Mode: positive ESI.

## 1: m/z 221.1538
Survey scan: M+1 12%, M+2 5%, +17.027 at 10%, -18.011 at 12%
# Large (15-100%)
90.977; 123.080; 161.096 [C11H13O+]; 161.132 [C12H17+]; 221.153 [C14H21O2+ (precursor)]
# Small (0-15%)
57.070 [C4H9+]; 81.069 [C6H9+]; 93.069 [C7H9+]; 95.085 [C7H11+]; 105.070 [C8H9+]; 107.085 [C8H11+]; 109.065 [C7H9O+]; 109.101 [C8H13+]; 111.044 [C6H7O2+]; 119.085 [C9H11+]; 121.101; 133.101 [C10H13+]; 137.059 [C8H9O2+]; 151.075 [C9H11O2+]; 157.101 [C12H13+]; 163.111 [C11H15O+]; 165.054; 175.111 [C12H15O+]; 175.148 [C13H19+]; 179.106 [C11H15O2+]; 193.121 [C12H17O2+]; 203.105; 203.142 [C14H19O+]
Result: Ion C14H21O2+, likely [M+H]+ of C14H20O2; structure open. Confidence 0.70. Elutes at 746 s. Collision energy 32.

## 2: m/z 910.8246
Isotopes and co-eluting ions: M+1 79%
# Large (15-100%)
71.085 [C5H11+]; 85.101 [C6H13+]; 565.555 [C37H73O3+]; 625.519 [C41H69O4+]; 653.549 [C43H73O4+]
# Small (0-15%)
67.054 [C5H7+]; 69.070 [C5H9+]; 79.054 [C6H7+]; 81.070 [C6H9+]; 83.085 [C6H11+]; 91.054 [C7H7+]; 93.070 [C7H9+]; 95.085 [C7H11+]; 97.101 [C7H13+]; 105.070 [C8H9+]; 109.101 [C8H13+]; 119.085 [C9H11+]; 121.101; 131.085 [C10H11+]; 264.268 [C18H34N+]; 293.226 [C22H29+]; 311.236 [C22H31O+]; 566.556; 609.523 [C41H69O3+]; 623.503; 627.535 [C41H71O4+]; 637.556 [C43H73O3+]; 893.792 [C59H105O5+]
Result: Ion formula probably C59H108NO5+. Elutes at 617 s. Collision energy 32.

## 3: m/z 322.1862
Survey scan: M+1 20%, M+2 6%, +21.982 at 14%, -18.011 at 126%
# Large (15-100%)
55.054 [C4H7+]; 57.034 [C3H5O+]; 59.049 [C3H7O+]; 67.054 [C5H7+]; 69.034 [C4H5O+]; 69.070 [C5H9+]; 71.049 [C4H7O+]; 73.065 [C4H9O+]; 74.061; 75.044 [C3H7O2+]; 81.070 [C6H9+]; 83.049 [C5H7O+]; 85.028 [C4H5O2+]; 85.065 [C5H9O+]; 95.049 [C6H7O+]; 95.085 [C7H11+]; 97.065 [C6H9O+]; 99.044 [C5H7O2+]; 101.060 [C5H9O2+]; 107.085 [C8H11+]; 111.080 [C7H11O+]; 113.060 [C6H9O2+]; 123.081; 174.162; 288.274; 300.974; 301.007
# Small (0-15%)
197.100
Result: Ion C14H28NO7+, likely [M+NH4]+ of C14H24O7; structure open. Confidence 0.75. Elutes at 835 s. Collision energy 32.

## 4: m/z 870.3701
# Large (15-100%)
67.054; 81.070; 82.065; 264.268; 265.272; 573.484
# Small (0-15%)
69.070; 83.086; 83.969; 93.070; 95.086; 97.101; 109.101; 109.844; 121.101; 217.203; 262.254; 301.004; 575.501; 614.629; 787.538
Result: Fragments with one fitting formula: 109.101 C8H13+, 97.101 C7H13+, 95.086 C7H11+, 93.070 C7H9+, 83.086 C6H11+, 82.065 C5H8N+, 81.070 C6H9+, 69.070 C5H9+, 67.054 C5H7+. Formula: undetermined. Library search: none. Elutes at 611 s. Collision energy 32.

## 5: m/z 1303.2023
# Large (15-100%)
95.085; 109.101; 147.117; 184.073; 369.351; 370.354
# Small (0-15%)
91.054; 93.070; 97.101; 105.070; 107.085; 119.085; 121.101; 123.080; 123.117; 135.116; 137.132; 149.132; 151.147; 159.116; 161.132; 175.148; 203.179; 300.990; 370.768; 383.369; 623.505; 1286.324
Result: Fragments with one fitting formula: 161.132 C12H17+, 149.132 C11H17+, 147.117 C11H15+, 137.132 C10H17+, 135.116 C10H15+, 119.085 C9H11+, 109.101 C8H13+, 107.085 C8H11+, 105.070 C8H9+, 97.101 C7H13+, 95.085 C7H11+, 93.070 C7H9+, 91.054 C7H7+. Formula: undetermined. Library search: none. Elutes at 620 s. Collision energy 32.

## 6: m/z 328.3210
# Large (15-100%)
57.070 [C4H9+]; 67.054 [C5H7+]; 69.070 [C5H9+]; 72.081 [C4H10N+]; 81.070 [C6H9+]; 90.092 [C4H12NO+]; 93.069 [C7H9+]; 95.085 [C7H11+]; 97.065 [C6H9O+]; 107.086 [C8H11+]; 109.101 [C8H13+]; 111.080 [C7H11O+]; 123.080; 135.117 [C10H15+]; 283.263 [C18H35O2+]; 293.211; 311.185; 311.222; 311.294 [C20H39O2+]; 328.322 [C20H42NO2+ (precursor)]
# Small (0-15%)
55.054 [C4H7+]; 71.086 [C5H11+]; 119.085 [C9H11+]; 121.101; 123.116; 159.117; 217.228; 311.258
Result: Ion formula probably C20H42NO2+. Confidence 0.84. The spectrum may be mixed. Elutes at 880 s. Collision energy 32.

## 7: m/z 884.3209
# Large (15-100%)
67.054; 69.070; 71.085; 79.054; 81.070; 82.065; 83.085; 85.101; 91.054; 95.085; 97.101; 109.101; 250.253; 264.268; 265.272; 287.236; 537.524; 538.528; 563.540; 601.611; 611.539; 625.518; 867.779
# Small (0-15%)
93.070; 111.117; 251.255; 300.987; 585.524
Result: Fragments with one fitting formula: 111.117 C8H15+, 109.101 C8H13+, 97.101 C7H13+, 95.085 C7H11+, 93.070 C7H9+, 91.054 C7H7+, 85.101 C6H13+, 83.085 C6H11+, 82.065 C5H8N+, 81.070 C6H9+, 79.054 C6H7+, 71.085 C5H11+, 69.070 C5H9+, 67.054 C5H7+. Commonly read as 91.054 (benzyl or tropylium), though other structures fit. Formula: undetermined. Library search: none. The spectrum may be mixed. Elutes at 611 s. Collision energy 32.

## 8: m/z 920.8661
# Large (15-100%)
67.054 [C5H7+]; 69.070 [C5H9+]; 81.070 [C6H9+]; 83.085 [C6H11+]; 95.085 [C7H11+]; 109.101 [C8H13+]; 575.503; 623.503
# Small (0-15%)
71.085 [C5H11+]; 79.054 [C6H7+]; 85.101 [C6H13+]; 91.054 [C7H7+]; 93.070 [C7H9+]; 97.101 [C7H13+]; 105.070 [C8H9+]; 107.085 [C8H11+]; 119.085 [C9H11+]; 121.101; 123.116; 133.101 [C10H13+]; 135.117 [C10H15+]; 311.236 [C22H31O+]; 576.507; 577.519 [C37H69O4+]; 621.583 [C40H77O4+]; 647.498; 647.601; 903.743
Result: Ion formula probably C58H114NO6+. Confidence 0.87. The spectrum may be mixed. Elutes at 631 s. Collision energy 32.

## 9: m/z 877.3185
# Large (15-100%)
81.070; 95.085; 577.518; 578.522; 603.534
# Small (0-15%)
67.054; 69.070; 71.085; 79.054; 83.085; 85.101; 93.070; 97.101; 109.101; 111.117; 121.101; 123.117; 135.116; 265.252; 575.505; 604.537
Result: Fragments with one fitting formula: 135.116 C10H15+, 109.101 C8H13+, 97.101 C7H13+, 95.085 C7H11+, 93.070 C7H9+, 83.085 C6H11+, 81.070 C6H9+, 71.085 C5H11+, 69.070 C5H9+, 67.054 C5H7+. Formula: undetermined. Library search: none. The spectrum may be mixed. Elutes at 612 s. Collision energy 32.

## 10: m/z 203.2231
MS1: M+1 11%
# Large (15-100%)
112.112; 129.138 [C7H17N2+]; 203.222 [C10H27N4+ (precursor)]
# Small (0-15%)
58.065 [C3H8N+]; 72.081; 84.081 [C5H10N+]; 143.162
Result: Ion C10H27N4+, likely [M+H]+ of C10H26N4; structure open. Class: Organonitrogen compounds. Confidence 1.00. Elutes at 780 s. Collision energy 32.
Ranked candidates for C10H26N4 [M+H]+: Spermine, NCCCNCCCCNCCCN 0.30; not listed 0.70

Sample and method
Organism or sample type: Mus musculus
Acquired on: Thermo Q Exactive HF hybrid Orbitrap
Run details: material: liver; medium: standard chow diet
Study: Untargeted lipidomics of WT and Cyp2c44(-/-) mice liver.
